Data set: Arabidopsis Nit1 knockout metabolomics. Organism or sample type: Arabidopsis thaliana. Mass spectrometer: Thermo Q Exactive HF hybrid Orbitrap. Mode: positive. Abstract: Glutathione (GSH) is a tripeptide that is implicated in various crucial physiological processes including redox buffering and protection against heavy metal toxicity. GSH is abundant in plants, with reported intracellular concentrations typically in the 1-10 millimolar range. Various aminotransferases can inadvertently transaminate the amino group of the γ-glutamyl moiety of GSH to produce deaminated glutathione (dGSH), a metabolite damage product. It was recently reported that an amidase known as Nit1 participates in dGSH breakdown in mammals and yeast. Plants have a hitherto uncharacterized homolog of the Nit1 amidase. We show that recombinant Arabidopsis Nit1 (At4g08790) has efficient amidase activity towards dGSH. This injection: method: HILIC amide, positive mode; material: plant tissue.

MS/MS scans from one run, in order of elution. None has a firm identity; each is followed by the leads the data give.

{"Spectrum": "F1", "Charge": "1+", "Energy": 30, "RtSeconds": 377, "PrecMz": 363.0690, "peak_mz": [119.0496, 147.0443, 157.0109, 175.0391, 207.0654, 229.0473, 247.0587, 363.0676], "abundance": [5.3, 8.9, 59.5, 39.5, 95.0, 100.0, 4.5, 18.1], "ann": ["C8H7O+", "C9H7O2+ coumaroyl acylium", "C4H6NaO5+", "C10H7O3+", "C11H11O4+ (piece *C(=O)C=Cc1cc(OC)c(O)c(OC)c1)", "C11H10NaO4+", "C11H12NaO5+", "C15H16NaO9+ (precursor)"]}
Call: [M+Na]+ of C15H16O9, probably Sinapoyl malate, COc1cc(C=CC(=O)OC(CC(=O)O)C(=O)O)cc(OC)c1O. Class: Cinnamic acids and derivatives. Confidence 0.83.
Candidates for C15H16O9 [M+Na]+, with the chance of each: Sinapoyl malate, COc1cc(C=CC(=O)OC(CC(=O)O)C(=O)O)cc(OC)c1O (0.83) | none of these (0.17)

{"Spectrum": "F2", "Charge": "1+", "Energy": 30, "RtSeconds": 379, "PrecMz": 358.1134, "peak_mz": [119.0489, 133.0681, 147.0441, 151.0789, 175.0393, 207.0655], "abundance": [3.6, 7.3, 5.8, 42.1, 33.3, 100.0], "ann": ["", "", "C9H7O2+", "", "C10H7O3+", "C11H11O4+"]}
Call: [M+NH4]+ of C15H16O9; best candidate, uncertain: Sinapoyl malate, COc1cc(C=CC(=O)OC(CC(=O)O)C(=O)O)cc(OC)c1O. Class: Cinnamic acids and derivatives. Confidence 0.54.
Candidates for C15H16O9 [M+NH4]+, with the chance of each: Sinapoyl malate, COc1cc(C=CC(=O)OC(CC(=O)O)C(=O)O)cc(OC)c1O (0.54) | none of these (0.46)

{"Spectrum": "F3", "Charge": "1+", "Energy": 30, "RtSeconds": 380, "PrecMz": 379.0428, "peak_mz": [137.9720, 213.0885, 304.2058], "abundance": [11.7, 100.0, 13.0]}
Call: Ion formula C15H16KO9+; adduct and structure open. This ion alone may not settle the call.

{"Spectrum": "F4", "Energy": 30, "RtSeconds": 382, "PrecMz": 146.0636, "peak_mz": [55.0547, 61.0110, 72.0809, 75.0918, 82.0652, 87.0265, 90.0010, 98.0604, 101.0418, 112.0831, 112.1122, 121.1110, 129.0369, 129.1389, 146.0636], "abundance": [16.1, 5.2, 100.0, 4.1, 5.6, 4.1, 3.2, 5.3, 8.4, 2.2, 26.9, 2.2, 2.6, 14.6, 27.6], "ann": ["C4H7+ (loss of C2H5NOS)", "C2H5S+ (loss of C4H7NO)", "C4H10N+ (loss of C2H2OS)", "", "C5H8N+ (loss of CH4OS)", "C4H7S+ (loss of C2H5NO)", "", "C5H8NO+ (loss of CH4S)", "C5H9S+ (loss of CH3NO)", "", "", "", "", "", "C6H12NOS+ (precursor)"]}
Call: Ion C6H12NOS+, likely [M+H]+ of C6H11NOS; structure open. Confidence 0.88. The spectrum may be mixed.
Candidates for C6H11NOS [M+H]+, with the chance of each: 2-propan-2-yl-1,3-thiazolidin-4-one, CC(C)C1NC(=O)CS1 (0.07) | 6,6-dimethylthiomorpholin-3-one, CC1(C)CNC(=O)CS1 (0.05) | 2-propyl-1,3-thiazolidin-4-one, CCCC1NC(=O)CS1 (0.04) | none of these (0.84)

{"Spectrum": "F5", "Charge": "1+", "Energy": 30, "RtSeconds": 382, "PrecMz": 363.0692, "peak_mz": [119.0494, 147.0446, 157.0109, 166.0572, 175.0393, 207.0655, 214.0609, 229.0474, 247.0577, 363.0675], "abundance": [5.8, 11.4, 62.8, 2.0, 48.4, 100.0, 9.1, 98.7, 2.5, 19.6], "ann": ["C8H7O+", "C9H7O2+", "C4H6NaO5+", "", "C10H7O3+", "C11H11O4+", "", "C11H10NaO4+", "", "C15H16NaO9+ (precursor)"]}
Call: [M+Na]+ of C15H16O9; best candidate, uncertain: Sinapoyl malate, COc1cc(C=CC(=O)OC(CC(=O)O)C(=O)O)cc(OC)c1O. Confidence 0.68.
Candidates for C15H16O9 [M+Na]+, with the chance of each: Sinapoyl malate, COc1cc(C=CC(=O)OC(CC(=O)O)C(=O)O)cc(OC)c1O (0.68) | none of these (0.32)

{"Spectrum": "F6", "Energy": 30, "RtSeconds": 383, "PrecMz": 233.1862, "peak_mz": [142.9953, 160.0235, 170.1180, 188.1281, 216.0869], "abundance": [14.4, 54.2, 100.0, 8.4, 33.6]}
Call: Tentative composition C11H25N2O3+. Some main peaks are unassigned, so the spectrum may be mixed.

{"Spectrum": "F7", "Charge": "1+", "Energy": 30, "RtSeconds": 384, "PrecMz": 330.1187, "peak_mz": [150.0551, 168.0657], "abundance": [100.0, 74.9], "ann": ["C8H8NO2+", "C8H10NO3+"]}
Call: Ion C14H20NO8+, likely [M+H]+ of C14H19NO8; structure open. Confidence 0.71.
Candidates for C14H19NO8 [M+H]+, with the chance of each: Lithospermoside, N#CC=C1C=CC(O)C(O)C1OC1OC(CO)C(O)C(O)C1O (0.16) | none of these (0.84)

{"Spectrum": "F8", "Charge": "1+", "Energy": 30, "RtSeconds": 385, "PrecMz": 374.2025, "peak_mz": [85.0284, 89.0598, 107.0705, 133.0860, 151.0965, 177.1123, 195.1229], "abundance": [2.5, 34.6, 3.3, 20.7, 3.1, 5.0, 100.0], "ann": ["", "C4H9O2+", "", "C6H13O3+", "", "C8H17O4+", "C8H19O5+"]}
Call: Tentatively OCCOCCOCCOCCOC1OC(CO)C(O)C(O)C1O or a related isomer (C14H28O10, [M+NH4]+). Class: Organooxygen compounds. Confidence 0.69.
Candidates for C14H28O10 [M+NH4]+, with the chance of each: OCCOCCOCCOCCOC1OC(CO)C(O)C(O)C1O (0.69) | none of these (0.31)

{"Spectrum": "F9", "Energy": 30, "RtSeconds": 385, "PrecMz": 146.0636, "peak_mz": [55.0544, 58.0653, 61.0108, 72.0809, 75.0918, 82.0650, 84.0809, 86.0966, 87.0263, 90.0009, 98.0596, 101.0421, 112.1123, 129.1387, 146.0639], "abundance": [11.6, 7.8, 6.6, 100.0, 4.1, 8.6, 2.6, 21.8, 3.1, 3.3, 2.4, 2.5, 26.4, 14.5, 25.5], "ann": ["C4H7+ (loss of C2H5NOS)", "C3H8N+ (loss of C3H4OS)", "C2H5S+ (loss of C4H7NO)", "C4H10N+ (loss of C2H2OS)", "", "C5H8N+ (loss of CH4OS)", "", "C5H12N+ (loss of COS)", "", "", "", "", "", "", "C6H12NOS+ (precursor)"]}
Call: Ion C6H12NOS+, likely [M+H]+ of C6H11NOS; structure open. Confidence 0.88. The spectrum may be mixed.
Candidates for C6H11NOS [M+H]+, with the chance of each: 2-propan-2-yl-1,3-thiazolidin-4-one, CC(C)C1NC(=O)CS1 (0.07) | 6,6-dimethylthiomorpholin-3-one, CC1(C)CNC(=O)CS1 (0.05) | 2-propyl-1,3-thiazolidin-4-one, CCCC1NC(=O)CS1 (0.04) | none of these (0.84)

{"Spectrum": "F10", "Energy": 30, "RtSeconds": 386, "PrecMz": 102.1279, "peak_mz": [56.0498, 58.0655, 60.0446, 72.0808, 74.0600, 74.0965, 84.0443, 84.0809, 85.0284, 102.1278], "abundance": [2.5, 8.4, 2.1, 2.5, 1.9, 18.2, 0.7, 0.5, 1.0, 100.0], "ann": ["", "C3H8N+ (loss of C3H8)", "", "C4H10N+ (loss of C2H6)", "", "C4H12N+ (loss of C2H4)", "", "", "", "C6H16N+ (precursor)"]}
Call: [M+H]+ of C6H15N; best candidate, uncertain: Triethylamine, CCN(CC)CC. Class: Organonitrogen compounds. Confidence 0.52.
Candidates for C6H15N [M+H]+, with the chance of each: Triethylamine, CCN(CC)CC (0.52) | none of these (0.48)

{"Spectrum": "F11", "Energy": 30, "RtSeconds": 386, "PrecMz": 203.2233, "peak_mz": [58.0654, 72.0810, 84.0808, 86.0599, 90.0551, 112.1122, 114.0554, 129.1387, 203.2233], "abundance": [4.2, 6.5, 5.7, 5.1, 3.8, 68.1, 6.3, 100.0, 29.5], "ann": ["C3H8N+", "C4H10N+", "C5H10N+", "", "", "", "", "C7H17N2+ (loss of C3H10N2)", "C10H27N4+ (precursor)"]}
Call: Ion C10H27N4+, likely [M+H]+ of C10H26N4; structure open. Class: Organonitrogen compounds. Confidence 0.99.
Candidates for C10H26N4 [M+H]+, with the chance of each: Spermine, NCCCNCCCCNCCCN (0.30) | none of these (0.70)

{"Spectrum": "F12", "Charge": "1+", "Energy": 30, "RtSeconds": 387, "PrecMz": 236.0741, "peak_mz": [141.0004, 160.9838, 214.0551, 219.0472], "abundance": [23.7, 7.3, 45.7, 100.0], "ann": ["C6H5O2S+ (loss of C6H9N)", "", "", "C12H11O2S+ (loss of NH3)"]}
Call: Tentative composition C12H14NO2S+. Confidence 0.62.

{"Spectrum": "F13", "Energy": 30, "RtSeconds": 388, "PrecMz": 379.0430, "peak_mz": [172.9855, 217.0424, 217.1052], "abundance": [100.0, 75.7, 85.5], "ann": ["C4H6KO5+", "", ""]}
Call: [M+K]+ of C15H16O9; best candidate, uncertain: Sinapoyl malate, COc1cc(C=CC(=O)OC(CC(=O)O)C(=O)O)cc(OC)c1O. Class: Cinnamic acids and derivatives. This ion alone may not settle the call. Confidence 0.52. The spectrum may be mixed.

{"Spectrum": "F14", "Charge": "1+", "Energy": 30, "RtSeconds": 388, "PrecMz": 386.1814, "peak_mz": [78.0321, 207.0657, 223.0530, 224.0560, 247.8418, 270.0470], "abundance": [57.2, 73.8, 58.5, 100.0, 59.8, 65.4], "ann": ["", "C11H11O4+", "", "C10H10NO5+", "", ""]}
Call: Tentative composition C18H28NO8+. Confidence 0.51.

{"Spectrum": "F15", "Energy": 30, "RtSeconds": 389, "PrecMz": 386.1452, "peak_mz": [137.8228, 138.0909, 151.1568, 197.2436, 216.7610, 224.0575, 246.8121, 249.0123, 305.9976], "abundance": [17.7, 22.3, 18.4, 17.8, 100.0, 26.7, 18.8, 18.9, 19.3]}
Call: Tentative composition C17H24NO9+. A better scan would help confirm this. Some main peaks are unassigned, so the spectrum may be mixed. The spectrum may be mixed.

{"Spectrum": "F16", "Energy": 30, "RtSeconds": 389, "PrecMz": 233.1863, "peak_mz": [72.0807, 130.1224, 142.9964, 160.0227, 170.1179, 216.0862], "abundance": [15.6, 6.6, 26.6, 37.2, 100.0, 34.2], "ann": ["C4H10N+", "C7H16NO+", "", "", "C9H16NO2+ (loss of C2H9NO)", ""]}
Call: Tentative composition C11H25N2O3+. Confidence 0.72.
Candidates for C11H21NO3 [M+NH4]+, with the chance of each: Ethyl 3-(N-butylacetamido)propionate, CCCCN(CCC(=O)OCC)C(C)=O (0.18) | none of these (0.82)

{"Spectrum": "F17", "Charge": "1+", "Energy": 30, "RtSeconds": 390, "PrecMz": 203.2233, "peak_mz": [58.0655, 72.0809, 84.0808, 112.1121, 115.1231, 129.1387, 203.2233], "abundance": [4.5, 6.4, 5.1, 66.7, 2.4, 100.0, 24.5], "ann": ["C3H8N+", "C4H10N+", "C5H10N+", "", "", "C7H17N2+ (loss of C3H10N2)", "C10H27N4+ (precursor)"]}
Call: Ion C10H27N4+, likely [M+H]+ of C10H26N4; structure open. Class: Organonitrogen compounds. Confidence 1.00.
Candidates for C10H26N4 [M+H]+, with the chance of each: Spermine, NCCCNCCCCNCCCN (0.30) | none of these (0.70)

{"Spectrum": "F18", "Charge": "1+", "Energy": 30, "RtSeconds": 392, "PrecMz": 236.0740, "peak_mz": [74.8995, 116.9236, 141.0008, 219.0477], "abundance": [6.1, 5.9, 13.4, 100.0], "ann": ["", "", "C6H5O2S+ (loss of C6H9N)", "C12H11O2S+ (loss of NH3)"]}
Call: Tentative composition C12H14NO2S+. Confidence 0.83.

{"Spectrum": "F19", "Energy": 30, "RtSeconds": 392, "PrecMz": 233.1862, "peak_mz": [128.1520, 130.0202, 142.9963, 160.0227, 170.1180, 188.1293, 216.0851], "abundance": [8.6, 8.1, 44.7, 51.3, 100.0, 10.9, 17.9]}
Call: Tentative composition C11H25N2O3+. Some main peaks are unassigned, so the spectrum may be mixed.

{"Spectrum": "F20", "Charge": "1+", "Energy": 30, "RtSeconds": 393, "PrecMz": 254.1614, "peak_mz": [96.0809, 134.0965, 138.1279, 167.1174, 194.1291, 195.1131, 237.1353, 254.1614], "abundance": [4.8, 1.6, 4.0, 2.7, 7.6, 57.0, 3.9, 100.0], "ann": ["C6H10N+", "", "C9H16N+", "C9H15N2O+ (loss of C2H5N3O)", "C10H16N3O+ (loss of CH4N2O)", "C10H15N2O2+ (loss of CH5N3)", "C11H17N4O2+ (loss of NH3)", "C11H20N5O2+ (precursor)"]}
Call: Tentatively Verpacamide A, NC(N)=NCCCC1NC(=O)C2CCCN2C1=O or a related isomer (C11H19N5O2, [M+H]+). Class: Carboxylic acids and derivatives. Confidence 0.59.
Candidates for C11H19N5O2 [M+H]+, with the chance of each: Verpacamide A, NC(N)=NCCCC1NC(=O)C2CCCN2C1=O (0.59) | none of these (0.41)

{"Spectrum": "F21", "Charge": "1+", "Energy": 30, "RtSeconds": 393, "PrecMz": 414.1621, "peak_mz": [61.0109, 69.0700, 82.0652, 83.0730, 85.0285, 93.0701, 95.0857, 96.0808, 96.9778, 110.0965, 134.0965, 136.1123, 138.1279, 170.1000, 184.1157, 185.1234, 202.1261, 252.1088], "abundance": [13.4, 4.4, 5.3, 15.0, 9.1, 3.8, 4.4, 84.7, 6.5, 20.5, 28.0, 34.8, 100.0, 22.6, 71.0, 23.9, 9.4, 76.8], "ann": ["C2H5S+", "C5H9+", "C5H8N+", "", "C4H5O2+", "", "C7H11+", "C6H10N+", "CH5OS2+", "C7H12N+", "C9H12N+", "C9H14N+", "C9H16N+", "C9H16NS+", "C10H18NS+", "", "C10H20NOS+", "C10H22NO2S2+"]}
Call: Ion C16H32NO7S2+, likely [M+H]+ of C16H31NO7S2; structure open. Class: Organooxygen compounds. Confidence 0.76.
Candidates for C16H31NO7S2 [M+H]+, with the chance of each: CS(=O)CCCCCCCCC(=NO)SC1OC(CO)C(O)C(O)C1O (0.15) | none of these (0.85)

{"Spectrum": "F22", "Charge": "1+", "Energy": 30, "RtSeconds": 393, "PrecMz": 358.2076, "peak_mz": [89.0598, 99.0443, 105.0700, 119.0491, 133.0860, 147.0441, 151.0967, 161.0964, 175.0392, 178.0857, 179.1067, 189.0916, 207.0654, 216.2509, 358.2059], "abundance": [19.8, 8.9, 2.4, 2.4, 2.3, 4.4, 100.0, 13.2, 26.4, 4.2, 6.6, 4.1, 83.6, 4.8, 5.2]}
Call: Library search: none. Formula: undetermined. Fragments with one fitting formula: 151.0967 C6H15O4+, 99.0443 C5H7O2+, 89.0598 C4H9O2+. Often a marker: 89.0598 (polyethylene glycol unit); isomers are possible.

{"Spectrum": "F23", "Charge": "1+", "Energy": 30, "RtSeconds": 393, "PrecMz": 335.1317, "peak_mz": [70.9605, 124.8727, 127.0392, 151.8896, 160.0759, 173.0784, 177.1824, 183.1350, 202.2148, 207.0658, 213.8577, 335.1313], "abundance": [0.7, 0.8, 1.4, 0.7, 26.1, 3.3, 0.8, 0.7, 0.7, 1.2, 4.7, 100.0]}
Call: Tentative composition C12H24NaO9+. A better scan would help confirm this.

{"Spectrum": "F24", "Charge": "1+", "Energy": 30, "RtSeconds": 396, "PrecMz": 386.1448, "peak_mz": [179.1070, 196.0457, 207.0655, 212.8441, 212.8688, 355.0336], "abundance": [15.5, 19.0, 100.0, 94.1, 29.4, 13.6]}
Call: Ion formula C17H24NO9+; adduct and structure open. A better scan would help confirm this. Some main peaks are unassigned, so the spectrum may be mixed.

{"Spectrum": "F25", "Charge": "1+", "Energy": 30, "RtSeconds": 397, "PrecMz": 252.1089, "peak_mz": [61.0110, 69.0700, 82.0653, 83.0731, 93.0701, 95.0857, 96.0808, 110.0966, 134.0966, 136.1122, 138.1279, 170.1001, 184.1154, 185.1233, 202.1263, 252.1084], "abundance": [13.1, 9.8, 6.5, 15.6, 3.0, 3.3, 100.0, 19.7, 23.1, 23.7, 73.6, 14.9, 26.0, 7.1, 3.1, 6.7], "ann": ["C2H5S+", "C5H9+", "C5H8N+", "", "", "", "C6H10N+", "C7H12N+", "C9H12N+", "C9H14N+", "C9H16N+", "C9H16NS+ (loss of CH6O2S)", "C10H18NS+ (loss of H4O2S)", "", "", "C10H22NO2S2+ (precursor)"]}
Call: Tentative composition C10H22NO2S2+. This ion alone may not settle the call. Confidence 0.87.
